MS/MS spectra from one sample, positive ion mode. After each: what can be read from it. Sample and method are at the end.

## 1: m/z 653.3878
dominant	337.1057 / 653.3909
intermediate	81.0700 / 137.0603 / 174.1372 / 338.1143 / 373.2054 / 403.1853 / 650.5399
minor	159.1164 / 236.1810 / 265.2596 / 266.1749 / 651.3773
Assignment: Ion formula probably C35H57O11+. This scan alone may not settle the call. Elutes at 568 s.

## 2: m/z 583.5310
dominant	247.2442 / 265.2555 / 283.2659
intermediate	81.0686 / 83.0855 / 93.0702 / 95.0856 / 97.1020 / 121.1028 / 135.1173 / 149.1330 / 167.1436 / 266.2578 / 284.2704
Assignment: Likely formula C36H70O5 ([M+H]+, ion C36H71O5+). Class: Fatty Acyls. Estimated probability 0.94. Elutes at 569 s.
Structure candidates for C36H70O5 [M+H]+, most likely first: 12-(12-hydroxyoctadecanoyloxy)octadecanoic acid, CCCCCCC(O)CCCCCCCCCCC(=O)OC(CCCCCC)CCCCCCCCCCC(=O)O, p=13% | 12-(7-hydroxyoctadecanoyloxy)octadecanoic acid, CCCCCCCCCCCC(O)CCCCCC(=O)OC(CCCCCC)CCCCCCCCCCC(=O)O, p=6% | none of these, p=81%
Peak assignments: 83.0855 C6H11+ | 93.0702 C7H9+ | 95.0856 C7H11+ | 97.1020 C7H13+ | 135.1173 C10H15+ | 149.1330 C11H17+ | 167.1436 C11H19O+ | 247.2442 C18H31+ | 283.2659 C18H35O2+

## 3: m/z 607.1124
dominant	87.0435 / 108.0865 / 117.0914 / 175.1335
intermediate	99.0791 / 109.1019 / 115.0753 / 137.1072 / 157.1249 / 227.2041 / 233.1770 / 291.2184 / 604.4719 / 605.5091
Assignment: Fragments with one fitting formula: 137.1072 C8H13N2+, 109.1019 C8H13+, 87.0435 C4H7O2+. Formula: undetermined. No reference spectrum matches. Elutes at 571 s.

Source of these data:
Organism: Homo sapiens
Instrument: maXis
Preparation in this study: Stool extracted with 90% ethanol, diluted 2x, injected in 50% methanol; C18 reversed-phase UHPLC, Bruker maXis Impact QTOF, positive mode LC-MS/MS.
Study design: Fecal metabolomics of infants, comparing those who responded to rotavirus vaccine with those who did not. Stool extracts were profiled by untargeted LC-MS/MS alongside blanks and pooled QC samples.
Clinical group: rotavirus vaccine non-responder
Material: stool
Extract: 90% ethanol
Cesarean delivery: No
Treatment: antibiotic use: <1 week
Data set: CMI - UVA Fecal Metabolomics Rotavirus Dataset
Tags: CMI, GNPS, Fecal, Metabolomics
MassIVE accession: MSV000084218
